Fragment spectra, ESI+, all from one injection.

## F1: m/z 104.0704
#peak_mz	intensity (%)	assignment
56.0494	100	C3H6N+ (CH4O2 lost)
61.0106	41
104.0708	12	precursor
58.0651	9	C3H8N+ (CH2O2 lost)
87.0441	9	C4H7O2+ (NH3 lost)
69.0334	6	C4H5O+ (H2O + NH3 lost)
57.0334	5	C3H5O+ (CH5NO lost)
86.0597	4	C4H8NO+ (H2O lost)
74.0601	3
41.0386	2
92.9393	2
43.0178	2
Call: Ion C4H10NO2+, likely [M+H]+ of C4H9NO2; structure open. It comes off at 11.8 min. CE 50.
Chance of each structure for C4H9NO2 [M+H]+: (3-aminooxetan-3-yl)methanol, NC1(CO)COC1, p=0.11; other, p=0.89

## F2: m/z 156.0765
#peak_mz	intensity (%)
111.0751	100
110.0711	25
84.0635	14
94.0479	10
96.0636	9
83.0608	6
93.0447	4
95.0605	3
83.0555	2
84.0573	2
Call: Ion formula C6H10N3O2+; adduct and structure open. Some main peaks are unassigned, so the spectrum may be mixed. It comes off at 11.8 min. CE 50.

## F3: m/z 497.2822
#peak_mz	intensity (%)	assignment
70.0651	100	C4H8N+
497.2852	20	precursor
312.1667	10	C13H22N5O4+
255.1444	8	C11H19N4O3+
127.0865	8	C6H11N2O+
93.0869	7
254.1471	6
64.8927	6
473.9336	6
196.8419	5
57.9175	5
Call: Ion formula probably C21H37N8O6+. It comes off at 11.8 min. CE 50.
Chance of each structure for C21H36N8O6 [M+H]+: Enterostatin, CC(N)C(=O)N1CCCC1C(=O)NCC(=O)N1CCCC1C(=O)NC(CCCNC(=N)N)C(=O)O, p=0.20; other, p=0.80

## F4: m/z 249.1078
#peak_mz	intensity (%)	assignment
74.0599	100	C3H8NO+
84.0442	34	C4H6NO+
56.0494	28	C3H6N+
148.0603	26	C5H10NO4+
70.0650	23	C4H8N+
130.0496	15	C5H8NO3+
102.0548	13	C4H8NO2+
58.0650	6	C3H8N+
57.0334	5	C3H5O+
170.0446	5	C7H8NO4+ (C2H9NO2 lost)
Call: [M+H]+ of C9H16N2O6; probably Thr-Glu, CC(O)C(N)C(=O)NC(CCC(=O)O)C(=O)O or a near isomer. Class: Carboxylic acids and derivatives. It comes off at 11.8 min. CE 50.
Chance of each structure for C9H16N2O6 [M+H]+: Thr-Glu, CC(O)C(N)C(=O)NC(CCC(=O)O)C(=O)O, p=0.72; other, p=0.28

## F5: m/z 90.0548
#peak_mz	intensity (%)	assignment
44.0494	100	C2H6N+ (CH2O2 lost)
90.0548	5	precursor
Call: Tentatively Alanine, CC(N)C(=O)O (C3H7NO2, [M+H]+). It comes off at 11.8 min. CE 50.
Chance of each structure for C3H7NO2 [M+H]+: Alanine, CC(N)C(=O)O, p=0.51; Sarcosine, CNCC(=O)O, p=0.13; other, p=0.36

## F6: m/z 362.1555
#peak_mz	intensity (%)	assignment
72.0807	100	C4H10N+
86.0963	43	C5H12N+
84.0806	37	C5H10N+
129.1022	27	C6H13N2O+
55.0542	20	C4H7+
130.0500	19	C5H8NO3+
84.0444	18	C4H6NO+
70.0287	15	C3H4NO+
88.0394	15	C3H6NO2+
148.0606	14	C5H10NO4+
249.0714	12	C8H13N2O7+
74.0236	11	C2H4NO2+
134.0452	10	C4H8NO4+
263.0880	9	C9H15N2O7+ (C5H9NO lost)
69.0699	9	C5H9+
102.0550	7	C4H8NO2+
169.0972	6	C8H13N2O2+
238.9324	5
Call: Tentatively Leu-Asp-Asp, CC(C)CC(N)C(=O)NC(CC(=O)O)C(=O)NC(CC(=O)O)C(=O)O or a related isomer (C14H23N3O8, [M+H]+). It comes off at 11.8 min. CE 50.
Chance of each structure for C14H23N3O8 [M+H]+: Ile-Asp-Asp, CCC(C)C(N)C(=O)NC(CC(=O)O)C(=O)NC(CC(=O)O)C(=O)O, p=0.07; Leu-Asp-Asp, CC(C)CC(N)C(=O)NC(CC(=O)O)C(=O)NC(CC(=O)O)C(=O)O, p=0.05; other, p=0.88

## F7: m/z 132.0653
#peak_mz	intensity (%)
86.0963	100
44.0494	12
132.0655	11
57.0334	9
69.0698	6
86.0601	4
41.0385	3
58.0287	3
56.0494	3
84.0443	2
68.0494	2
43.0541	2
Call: Ion formula C5H10NO3+; adduct and structure open. Some main peaks are unassigned, so the spectrum may be mixed. The spectrum may be mixed. It comes off at 11.8 min. CE 50.

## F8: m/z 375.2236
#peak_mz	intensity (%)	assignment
84.0807	100	C5H10N+
70.0650	39	C4H8N+
129.1021	38	C6H13N2O+
86.0962	21	C5H12N+
72.0808	16	C4H10N+
112.0869	8	C5H10N3+
130.0866	8	C6H12NO2+
147.1128	8	C6H15N2O2+
56.0496	7	C3H6N+
225.1694	7
173.1281	6	C8H17N2O2+
262.1442	5	C15H20NO3+
88.0749	3
Call: Ion C16H31N4O6+, likely [M+H]+ of C16H30N4O6; structure open. It comes off at 11.8 min. CE 50.
Chance of each structure for C16H30N4O6 [M+H]+: isoleucylaspartyllysine, CCC(C)C(N)C(=O)NC(CC(=O)O)C(=O)NC(CCCCN)C(=O)O, p=0.24; leucylaspartyllysine, CC(C)CC(N)C(=O)NC(CC(=O)O)C(=O)NC(CCCCN)C(=O)O, p=0.07; other, p=0.69

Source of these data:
Species: Escherichia coli
Acquired on: Thermo Orbitrap Exploris 240
Run details: treatment: untreated growth control; material: culture supernatant; strain: clinical isolate; time: 0 h
Project: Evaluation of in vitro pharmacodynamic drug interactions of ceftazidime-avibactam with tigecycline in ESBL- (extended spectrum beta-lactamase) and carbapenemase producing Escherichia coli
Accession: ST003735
